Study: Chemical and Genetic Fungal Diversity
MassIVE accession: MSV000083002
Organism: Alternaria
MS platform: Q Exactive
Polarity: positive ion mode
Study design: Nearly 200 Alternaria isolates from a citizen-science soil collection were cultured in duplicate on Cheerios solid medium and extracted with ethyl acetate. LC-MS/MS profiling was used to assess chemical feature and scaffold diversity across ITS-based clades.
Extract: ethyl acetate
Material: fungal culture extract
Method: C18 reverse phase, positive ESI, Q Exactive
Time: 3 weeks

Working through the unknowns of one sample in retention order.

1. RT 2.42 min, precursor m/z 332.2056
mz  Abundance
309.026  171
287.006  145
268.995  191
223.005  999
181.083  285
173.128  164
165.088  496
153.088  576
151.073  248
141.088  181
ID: Tentative composition C16H30NO6+. A better scan would help confirm this. Much of the strong signal is not assigned to this ion.

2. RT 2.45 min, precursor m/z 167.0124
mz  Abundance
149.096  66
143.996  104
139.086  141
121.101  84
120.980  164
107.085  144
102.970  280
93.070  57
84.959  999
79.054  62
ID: Reads as inorganic or metal-containing ion. A better scan would help confirm this.

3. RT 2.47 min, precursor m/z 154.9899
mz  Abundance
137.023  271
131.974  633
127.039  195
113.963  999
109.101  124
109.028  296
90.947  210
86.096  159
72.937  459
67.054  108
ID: Probably not a sample metabolite as such: iron adduct ion, FeC4H7N2O+.

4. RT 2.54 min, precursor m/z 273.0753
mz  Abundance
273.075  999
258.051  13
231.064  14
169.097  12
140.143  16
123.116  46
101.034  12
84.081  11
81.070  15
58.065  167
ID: Tentative composition C15H13O5+.

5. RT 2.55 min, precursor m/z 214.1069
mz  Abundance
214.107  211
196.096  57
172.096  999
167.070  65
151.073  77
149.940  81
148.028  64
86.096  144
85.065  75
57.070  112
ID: Likely formula C10H15NO4 ([M+H]+, ion C10H16NO4+).
Fragment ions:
m/z 57.070 C4H9+
m/z 85.065 C5H9O+
m/z 86.096 C5H12N+
m/z 167.070 C9H11O3+
m/z 172.096 C8H14NO3+
m/z 196.096 C10H14NO3+
m/z 214.107 C10H16NO4+ (precursor)

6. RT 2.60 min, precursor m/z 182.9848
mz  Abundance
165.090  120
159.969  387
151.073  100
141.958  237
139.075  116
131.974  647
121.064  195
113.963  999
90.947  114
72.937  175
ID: Probably not a sample metabolite as such: iron adduct ion, FeC5H7N2O2+. A better scan would help confirm this.

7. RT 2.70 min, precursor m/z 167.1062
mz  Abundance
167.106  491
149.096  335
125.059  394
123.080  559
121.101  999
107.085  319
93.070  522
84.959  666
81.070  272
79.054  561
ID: Likely formula C10H14O2 ([M+H]+, ion C10H15O2+).
Fragment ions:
m/z 79.054 C6H7+
m/z 81.070 C6H9+
m/z 93.070 C7H9+
m/z 107.085 C8H11+
m/z 123.080 C8H11O+
m/z 125.059 C7H9O2+
m/z 149.096 C10H13O+
m/z 167.106 C10H15O2+ (precursor)
Structure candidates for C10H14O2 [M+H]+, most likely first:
Perillic acid, C=C(C)C1CC=C(C(=O)O)CC1 (10%)
myrtenic acid, CC1(C)C2CC=C(C(=O)O)C1C2 (6%)
not listed (84%)

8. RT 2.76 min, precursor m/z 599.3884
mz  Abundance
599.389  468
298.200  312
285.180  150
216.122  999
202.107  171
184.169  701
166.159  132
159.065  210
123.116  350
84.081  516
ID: Tentative composition C31H55N2O9+.
Fragment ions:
m/z 84.081 C5H10N+
m/z 123.116 C9H15+
m/z 159.065 C7H11O4+
m/z 166.159 C11H20N+
m/z 184.169 C11H22NO+
m/z 202.107 C9H16NO4+
m/z 216.122 C10H18NO4+
m/z 285.180 C14H25N2O4+
m/z 298.200 C16H28NO4+
m/z 599.389 C31H55N2O9+ (precursor)

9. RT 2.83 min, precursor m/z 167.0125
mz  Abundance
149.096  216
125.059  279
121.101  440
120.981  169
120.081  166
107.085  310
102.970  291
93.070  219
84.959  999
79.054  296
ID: Probably not a sample metabolite as such: calcium adduct ion, CaC5H7N2O2+. A better scan would help confirm this.

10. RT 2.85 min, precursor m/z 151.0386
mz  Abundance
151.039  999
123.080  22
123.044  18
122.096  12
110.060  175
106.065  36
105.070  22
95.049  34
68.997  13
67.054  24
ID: Ion formula C8H7O3+; adduct and structure open. Another ion of the same compound would help confirm this.

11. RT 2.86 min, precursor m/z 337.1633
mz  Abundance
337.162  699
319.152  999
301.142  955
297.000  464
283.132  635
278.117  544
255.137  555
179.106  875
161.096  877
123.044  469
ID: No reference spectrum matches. No formula scored well. Neutral losses: H2O to 319.152, 2 H2O to 301.142, 3 H2O to 283.132. Low-mass fragments fit 123.044 C7H7O2+.

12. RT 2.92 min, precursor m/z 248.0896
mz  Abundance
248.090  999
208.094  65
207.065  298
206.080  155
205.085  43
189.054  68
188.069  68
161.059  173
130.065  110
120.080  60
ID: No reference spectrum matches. No formula scored well. Neutral losses: C2H2O to 206.080, C2H4O2 to 188.069. Low-mass fragments fit 130.065 C9H8N+, 120.080 C8H10N+. Commonly read as 130.065 (indole methylene), 120.080 (phenylalanine immonium), though other structures fit.

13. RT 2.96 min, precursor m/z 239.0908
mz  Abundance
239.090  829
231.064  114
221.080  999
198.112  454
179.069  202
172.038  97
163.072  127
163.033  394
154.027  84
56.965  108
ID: Likely formula C12H14O5 ([M+H]+, ion C12H15O5+).
Fragment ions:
m/z 179.069 C10H11O3+
m/z 221.080 C12H13O4+
m/z 239.090 C12H15O5+ (precursor)

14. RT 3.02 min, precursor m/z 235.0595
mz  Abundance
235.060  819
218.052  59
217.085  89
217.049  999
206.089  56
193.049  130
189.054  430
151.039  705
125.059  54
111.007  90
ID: Likely formula C12H10O5 ([M+H]+, ion C12H11O5+).
Fragment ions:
m/z 111.007 C5H3O3+
m/z 151.039 C8H7O3+
m/z 189.054 C11H9O3+
m/z 193.049 C10H9O4+
m/z 217.049 C12H9O4+
m/z 235.060 C12H11O5+ (precursor)
Structure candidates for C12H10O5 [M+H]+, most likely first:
6-(2,4-dihydroxy-6-methylphenyl)-4-hydroxypyran-2-one, Cc1cc(O)cc(O)c1-c1cc(O)cc(=O)o1 (37%)
3-acetyl-4,7-dihydroxy-5-methylchromen-2-one, CC(=O)c1c(O)c2c(C)cc(O)cc2oc1=O (12%)
6-[(3,5-dihydroxyphenyl)methyl]-4-hydroxypyran-2-one, O=c1cc(O)cc(Cc2cc(O)cc(O)c2)o1 (3%)
not listed (48%)

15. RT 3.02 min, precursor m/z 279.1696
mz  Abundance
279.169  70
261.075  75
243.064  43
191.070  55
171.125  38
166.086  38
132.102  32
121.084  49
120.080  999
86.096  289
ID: Tentatively H-Phe-Leu-OH, CC(C)CC(NC(=O)C(N)Cc1ccccc1)C(=O)O or a related isomer (C15H22N2O3, [M+H]+). Class: Carboxylic acids and derivatives.
Fragment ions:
m/z 86.096 C5H12N+
m/z 120.080 C8H10N+
m/z 191.070 C11H11O3+
m/z 279.169 C15H23N2O3+ (precursor)

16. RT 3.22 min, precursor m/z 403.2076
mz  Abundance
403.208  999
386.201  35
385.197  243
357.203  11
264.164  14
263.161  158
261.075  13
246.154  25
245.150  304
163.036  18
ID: Likely formula C21H32O6 ([M+Na]+, ion C21H32NaO6+).
Fragment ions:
m/z 163.036 C7H8NaO3+
m/z 245.150 C14H22NaO2+
m/z 263.161 C14H24NaO3+
m/z 385.197 C21H30NaO5+
m/z 403.208 C21H32NaO6+ (precursor)

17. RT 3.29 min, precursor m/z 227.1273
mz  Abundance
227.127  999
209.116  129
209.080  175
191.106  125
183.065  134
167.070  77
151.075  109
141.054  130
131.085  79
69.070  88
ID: Likely formula C12H18O4 ([M+H]+, ion C12H19O4+).
Fragment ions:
m/z 69.070 C5H9+
m/z 131.085 C10H11+
m/z 141.054 C7H9O3+
m/z 151.075 C9H11O2+
m/z 167.070 C9H11O3+
m/z 183.065 C9H11O4+
m/z 191.106 C12H15O2+
m/z 209.116 C12H17O3+
m/z 227.127 C12H19O4+ (precursor)

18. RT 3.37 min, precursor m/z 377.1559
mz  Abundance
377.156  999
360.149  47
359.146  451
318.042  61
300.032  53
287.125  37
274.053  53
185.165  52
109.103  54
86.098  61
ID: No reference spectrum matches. No formula scored well. Neutral losses: H2O to 359.146.

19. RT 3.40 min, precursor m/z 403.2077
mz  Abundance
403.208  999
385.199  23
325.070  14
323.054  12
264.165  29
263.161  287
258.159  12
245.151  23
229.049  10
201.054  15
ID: Likely formula C21H32O6 ([M+Na]+, ion C21H32NaO6+).
Fragment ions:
m/z 201.054 C12H9O3+
m/z 245.151 C14H22NaO2+
m/z 263.161 C14H24NaO3+
m/z 403.208 C21H32NaO6+ (precursor)

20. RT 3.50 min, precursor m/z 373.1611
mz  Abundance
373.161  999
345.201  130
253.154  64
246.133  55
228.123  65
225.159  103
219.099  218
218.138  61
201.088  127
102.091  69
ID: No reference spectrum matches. No formula scored well. Low-mass fragments fit 102.091 C5H12NO+.

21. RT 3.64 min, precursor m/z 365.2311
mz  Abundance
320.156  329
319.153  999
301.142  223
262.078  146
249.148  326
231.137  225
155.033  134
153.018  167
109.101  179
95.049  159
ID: Ion formula C21H33O5+; adduct and structure open.
Fragment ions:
m/z 95.049 C6H7O+
m/z 109.101 C8H13+
m/z 153.018 C7H5O4+
m/z 155.033 C7H7O4+
m/z 231.137 C15H19O2+
m/z 249.148 C15H21O3+

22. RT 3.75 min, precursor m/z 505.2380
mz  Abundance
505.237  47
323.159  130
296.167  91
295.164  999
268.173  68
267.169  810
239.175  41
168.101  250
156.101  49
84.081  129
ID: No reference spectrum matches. Candidate ion formulas, none certain: C23H41N2O6S2+, score 0.17. Low-mass fragments fit 84.081 C5H10N+.

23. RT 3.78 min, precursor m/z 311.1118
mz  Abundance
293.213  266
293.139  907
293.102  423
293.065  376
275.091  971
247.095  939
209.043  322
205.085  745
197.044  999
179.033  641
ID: Ion formula C15H19O7+; adduct and structure open. A better scan would help confirm this.
Fragment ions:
m/z 179.033 C9H7O4+
m/z 197.044 C9H9O5+
m/z 205.085 C12H13O3+
m/z 209.043 C10H9O5+
m/z 247.095 C14H15O4+
m/z 275.091 C15H15O5+
m/z 293.102 C15H17O6+

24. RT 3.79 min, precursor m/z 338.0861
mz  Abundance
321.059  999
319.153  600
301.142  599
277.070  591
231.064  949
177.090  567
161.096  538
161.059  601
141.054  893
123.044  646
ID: Tentative composition C15H16NO8+.
Fragment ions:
m/z 123.044 C7H7O2+
m/z 141.054 C7H9O3+
m/z 161.059 C10H9O2+
m/z 161.096 C11H13O+
m/z 177.090 C11H13O2+
m/z 231.064 C13H11O4+
m/z 277.070 C14H13O6+
m/z 321.059 C15H13O8+

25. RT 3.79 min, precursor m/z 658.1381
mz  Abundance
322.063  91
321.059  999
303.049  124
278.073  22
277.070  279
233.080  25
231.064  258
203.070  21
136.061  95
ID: Tentative composition C30H28NO16+. Another ion of the same compound would help confirm this.
Fragment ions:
m/z 231.064 C13H11O4+
m/z 277.070 C14H13O6+
m/z 303.049 C15H11O7+
m/z 321.059 C15H13O8+

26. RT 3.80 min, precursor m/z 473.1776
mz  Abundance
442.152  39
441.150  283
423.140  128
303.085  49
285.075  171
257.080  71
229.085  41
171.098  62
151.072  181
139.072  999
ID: Tentative composition C23H30NaO9+. A better scan would help confirm this.
Fragment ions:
m/z 139.072 C6H12NaO2+
m/z 151.072 C7H12NaO2+
m/z 171.098 C7H16NaO3+
m/z 229.085 C14H13O3+
m/z 257.080 C15H13O4+
m/z 285.075 C16H13O5+
m/z 303.085 C16H15O6+
m/z 441.150 C22H26NaO8+

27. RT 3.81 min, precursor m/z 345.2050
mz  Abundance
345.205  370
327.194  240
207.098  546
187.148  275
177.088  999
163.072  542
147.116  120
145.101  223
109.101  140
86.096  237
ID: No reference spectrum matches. No formula scored well. Neutral losses: H2O to 327.194. Low-mass fragments fit 147.116 C11H15+, 145.101 C11H13+, 109.101 C8H13+, 86.096 C5H12N+. Commonly read as 86.096 (leucine or isoleucine immonium), though other structures fit.

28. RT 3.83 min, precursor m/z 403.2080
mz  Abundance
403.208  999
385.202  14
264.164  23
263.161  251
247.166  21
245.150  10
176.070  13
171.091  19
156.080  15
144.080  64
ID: Likely formula C21H32O6 ([M+Na]+, ion C21H32NaO6+). A better scan would help confirm this.
Fragment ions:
m/z 245.150 C14H22NaO2+
m/z 247.166 C14H24NaO2+
m/z 263.161 C14H24NaO3+
m/z 403.208 C21H32NaO6+ (precursor)
Structure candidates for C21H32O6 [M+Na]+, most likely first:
Tricycloalterfurene C, CC(=CC1CC2(C)OC3=C(CC2O1)C(=O)CCC3O)CCC(O)C(C)(C)O (11%)
Tricycloalterfurene D, CC(=CC1CC2(C)OC3=C(CC2O1)C(=O)C(O)CC3)CCC(O)C(C)(C)O (11%)
CC1CC(=O)C2=C(O1)OC1(C)CCC3(O)C(C)(C)C(O)CC(O)C3(C)C1C2 (5%)
not listed (73%)

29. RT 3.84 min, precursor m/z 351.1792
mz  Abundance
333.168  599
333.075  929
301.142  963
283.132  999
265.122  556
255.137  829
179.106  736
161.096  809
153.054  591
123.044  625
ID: Likely formula C19H26O6 ([M+H]+, ion C19H27O6+).
Fragment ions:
m/z 123.044 C7H7O2+
m/z 153.054 C8H9O3+
m/z 161.096 C11H13O+
m/z 179.106 C11H15O2+
m/z 255.137 C17H19O2+
m/z 265.122 C18H17O2+
m/z 283.132 C18H19O3+
m/z 301.142 C18H21O4+
m/z 333.168 C19H25O5+
Structure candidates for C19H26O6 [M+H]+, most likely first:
COC(=O)C(C)=CCCC(C)=CCC1(CC(=O)O)CC(=O)CCC1=O (7%)
C=C(CCC(=O)O)C1CCC2(C)OC3=C(CC12)C(=O)C(OC)CC3O (in silico) (3%)
not listed (90%)

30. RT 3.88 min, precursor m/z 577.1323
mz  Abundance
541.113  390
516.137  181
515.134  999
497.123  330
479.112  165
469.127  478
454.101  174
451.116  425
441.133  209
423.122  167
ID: Tentatively COc1cc(O)c2c(c1)C1=C(c3c(O)c(O)cc(C)c3-c3cc(OC)cc(O)c3C(=O)O)C(=O)C(O)=CC1(C)OC2=O (C30H24O12, [M+H]+).
Fragment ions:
m/z 423.122 C27H19O5+
m/z 441.133 C27H21O6+
m/z 451.116 C28H19O6+
m/z 469.127 C28H21O7+
m/z 479.112 C29H19O7+
m/z 497.123 C29H21O8+
m/z 515.134 C29H23O9+
m/z 541.113 C30H21O10+
Structure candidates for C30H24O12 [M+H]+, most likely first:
COc1cc(O)c2c(c1)C1=C(c3c(O)c(O)cc(C)c3-c3cc(OC)cc(O)c3C(=O)O)C(=O)C(O)=CC1(C)OC2=O (57%)
not listed (43%)
